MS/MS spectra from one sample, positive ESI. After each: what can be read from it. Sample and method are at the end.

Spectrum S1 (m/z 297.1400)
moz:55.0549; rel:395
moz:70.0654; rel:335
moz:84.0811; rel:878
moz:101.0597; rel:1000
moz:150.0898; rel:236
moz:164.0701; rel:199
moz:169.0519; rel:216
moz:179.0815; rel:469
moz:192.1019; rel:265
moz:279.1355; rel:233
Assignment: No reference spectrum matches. No formula scored well. By mass alone: 84.0811 C5H10N+, 70.0654 C4H8N+. Often a marker: 84.0811 (lysine or pipecolate immonium), 70.0654 (proline immonium); isomers are possible. RT 0.5 min.

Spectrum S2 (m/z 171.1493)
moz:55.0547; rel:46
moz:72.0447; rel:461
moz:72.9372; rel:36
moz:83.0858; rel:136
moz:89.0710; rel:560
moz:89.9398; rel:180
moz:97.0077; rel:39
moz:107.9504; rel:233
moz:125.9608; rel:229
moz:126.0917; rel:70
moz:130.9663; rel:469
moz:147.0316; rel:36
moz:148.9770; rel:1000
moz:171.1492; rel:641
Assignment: Tentative composition C9H19N2O+. Some main peaks are unassigned, so the spectrum may be mixed. RT 0.7 min.

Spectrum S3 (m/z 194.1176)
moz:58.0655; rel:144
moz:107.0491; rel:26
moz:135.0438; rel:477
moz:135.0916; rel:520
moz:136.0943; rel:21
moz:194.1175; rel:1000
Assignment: C11H16NO2+; most likely C11H16NO2 as [M]+. No structure assigned. RT 0.6 min.
Structure candidates for C11H16NO2 [M]+, most likely first: (4-carboxyphenyl)methyl-trimethylazanium, C[N+](C)(C)Cc1ccc(C(=O)O)cc1, p=0.42; (3-carboxyphenyl)methyl-trimethylazanium, C[N+](C)(C)Cc1cccc(C(=O)O)c1, p=0.04; other, p=0.54
Fragment ions: 58.0655 = C3H8N+; 107.0491 = C7H7O+ loss of C4H9NO; 135.0438 = C8H7O2+ loss of C3H9N; 194.1175 = C11H16NO2+ precursor

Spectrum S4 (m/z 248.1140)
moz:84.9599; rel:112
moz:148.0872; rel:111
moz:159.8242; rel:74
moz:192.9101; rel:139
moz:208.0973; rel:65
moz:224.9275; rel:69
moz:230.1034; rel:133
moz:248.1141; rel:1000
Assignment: Tentative composition C11H14N5O2+. A better scan would help confirm this. RT 0.7 min.

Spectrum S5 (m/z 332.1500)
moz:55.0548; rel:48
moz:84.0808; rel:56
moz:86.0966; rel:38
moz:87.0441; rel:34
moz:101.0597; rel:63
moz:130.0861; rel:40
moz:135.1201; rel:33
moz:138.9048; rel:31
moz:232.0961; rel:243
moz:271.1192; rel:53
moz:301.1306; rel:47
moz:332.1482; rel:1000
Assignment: Tentative composition C18H22NO5+. A better scan would help confirm this. RT 0.5 min.
Structure candidates for C18H21NO5 [M+H]+, most likely first: Undulatine, COc1c2c(cc3c1OCO3)C13CCN(C2)C1CC(OC)C1OC13, p=0.21; other, p=0.79
Fragment ions: 55.0548 = C4H7+; 84.0808 = C5H10N+; 86.0966 = C5H12N+; 87.0441 = C4H7O2+; 101.0597 = C5H9O2+; 130.0861 = C6H12NO2+; 232.0961 = C13H14NO3+; 301.1306 = C17H19NO4+•; 332.1482 = C18H22NO5+ precursor

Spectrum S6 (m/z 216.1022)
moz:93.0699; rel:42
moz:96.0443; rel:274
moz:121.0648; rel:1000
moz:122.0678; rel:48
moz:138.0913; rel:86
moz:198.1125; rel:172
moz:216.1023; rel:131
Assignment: Tentative composition C13H14NO2+. RT 0.7 min.
Fragment ions: 93.0699 = C7H9+; 96.0443 = C5H6NO+; 121.0648 = C8H9O+ loss of C5H5NO; 216.1023 = C13H14NO2+ precursor

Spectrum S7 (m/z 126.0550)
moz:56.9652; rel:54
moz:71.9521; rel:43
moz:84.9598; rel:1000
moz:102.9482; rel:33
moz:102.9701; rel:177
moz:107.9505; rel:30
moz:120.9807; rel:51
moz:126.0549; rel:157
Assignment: Composition C6H8NO2+; not identified further. A better scan would help confirm this. Some main peaks are unassigned, so the spectrum may be mixed. RT 0.6 min.

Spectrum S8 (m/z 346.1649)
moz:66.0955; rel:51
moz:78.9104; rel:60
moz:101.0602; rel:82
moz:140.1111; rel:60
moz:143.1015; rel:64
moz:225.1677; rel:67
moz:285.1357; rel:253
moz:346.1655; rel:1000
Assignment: Tentative composition C19H24NO5+. RT 0.8 min.
Structure candidates for C19H23NO5 [M+H]+, most likely first: Tretoquinol, COc1cc(CC2NCCc3cc(O)c(O)cc32)cc(OC)c1OC, p=0.28; other, p=0.72
Fragment ions: 101.0602 = C5H9O2+; 285.1357 = C17H19NO3+•; 346.1655 = C19H24NO5+ precursor

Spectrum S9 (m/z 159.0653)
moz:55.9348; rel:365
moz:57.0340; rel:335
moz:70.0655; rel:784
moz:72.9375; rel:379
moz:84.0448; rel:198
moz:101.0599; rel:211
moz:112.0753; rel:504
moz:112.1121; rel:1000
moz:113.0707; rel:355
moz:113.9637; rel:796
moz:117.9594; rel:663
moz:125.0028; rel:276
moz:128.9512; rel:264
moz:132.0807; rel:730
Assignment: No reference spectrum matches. No formula scored well. By mass alone: 113.0707 C5H9N2O+, 101.0599 C5H9O2+, 84.0448 C4H6NO+, 57.0340 C3H5O+. Often a marker: 84.0448 (glutamate or glutamine fragment); isomers are possible. RT 0.5 min.

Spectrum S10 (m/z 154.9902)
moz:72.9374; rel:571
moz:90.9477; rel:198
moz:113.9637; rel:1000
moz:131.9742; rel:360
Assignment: Reads as inorganic or metal-containing ion. RT 0.6 min.

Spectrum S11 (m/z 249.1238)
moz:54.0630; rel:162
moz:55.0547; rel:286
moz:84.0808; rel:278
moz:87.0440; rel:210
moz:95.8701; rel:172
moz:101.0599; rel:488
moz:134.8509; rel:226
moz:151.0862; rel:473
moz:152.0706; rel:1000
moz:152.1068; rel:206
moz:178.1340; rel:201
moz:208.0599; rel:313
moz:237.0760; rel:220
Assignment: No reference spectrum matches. Candidate ion formulas, none certain: C13H17N2O3+ (61% of fragment height). By mass alone: 152.1068 C9H14NO+, 152.0706 C8H10NO2+, 151.0862 C8H11N2O+, 101.0599 C5H9O2+, 87.0440 C4H7O2+, 84.0808 C5H10N+, 55.0547 C4H7+. Often a marker: 84.0808 (lysine or pipecolate immonium); isomers are possible. RT 0.6 min.

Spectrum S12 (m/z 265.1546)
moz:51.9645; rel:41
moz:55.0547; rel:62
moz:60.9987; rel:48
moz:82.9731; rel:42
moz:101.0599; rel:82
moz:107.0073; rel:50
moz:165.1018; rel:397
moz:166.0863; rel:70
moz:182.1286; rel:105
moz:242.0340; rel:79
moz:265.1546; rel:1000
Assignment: Composition C14H21N2O3+; not identified further. A better scan would help confirm this. RT 0.7 min.
Fragment ions: 55.0547 = C4H7+; 101.0599 = C5H9O2+; 165.1018 = C9H13N2O+; 166.0863 = C9H12NO2+ loss of C5H9NO; 265.1546 = C14H21N2O3+ precursor

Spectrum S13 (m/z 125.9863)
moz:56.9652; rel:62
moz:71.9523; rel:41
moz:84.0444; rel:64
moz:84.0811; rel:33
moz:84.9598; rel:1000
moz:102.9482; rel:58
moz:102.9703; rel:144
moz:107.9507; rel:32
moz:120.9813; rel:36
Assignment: Reads as calcium adduct ion (CaC3H4NO2+). RT 0.6 min.

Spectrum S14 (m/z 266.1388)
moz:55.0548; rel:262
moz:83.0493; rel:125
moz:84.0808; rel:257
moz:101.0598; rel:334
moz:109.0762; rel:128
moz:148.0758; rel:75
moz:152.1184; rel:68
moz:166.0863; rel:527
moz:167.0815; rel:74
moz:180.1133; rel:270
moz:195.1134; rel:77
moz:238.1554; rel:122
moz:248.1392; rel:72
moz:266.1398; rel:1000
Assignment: Tentative composition C14H20NO4+. A better scan would help confirm this. RT 0.5 min.
Fragment ions: 55.0548 = C4H7+; 83.0493 = C5H7O+; 84.0808 = C5H10N+; 101.0598 = C5H9O2+; 148.0758 = C9H10NO+; 166.0863 = C9H12NO2+; 266.1398 = C14H20NO4+ precursor

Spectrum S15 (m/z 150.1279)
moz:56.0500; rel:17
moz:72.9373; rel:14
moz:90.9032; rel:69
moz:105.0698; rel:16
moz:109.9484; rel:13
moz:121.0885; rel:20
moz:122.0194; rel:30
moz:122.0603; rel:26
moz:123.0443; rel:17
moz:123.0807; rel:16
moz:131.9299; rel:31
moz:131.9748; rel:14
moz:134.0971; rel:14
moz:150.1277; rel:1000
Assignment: Tentative composition C10H16N+. A better scan would help confirm this. RT 0.5 min.

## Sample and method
Sample origin: Rattus
Instrument: Q Exactive
Preparation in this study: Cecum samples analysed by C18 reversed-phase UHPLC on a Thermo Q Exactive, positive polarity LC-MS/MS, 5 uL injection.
Material: cecum
Method: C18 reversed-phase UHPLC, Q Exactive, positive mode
Project: SEED - Rat Cecum
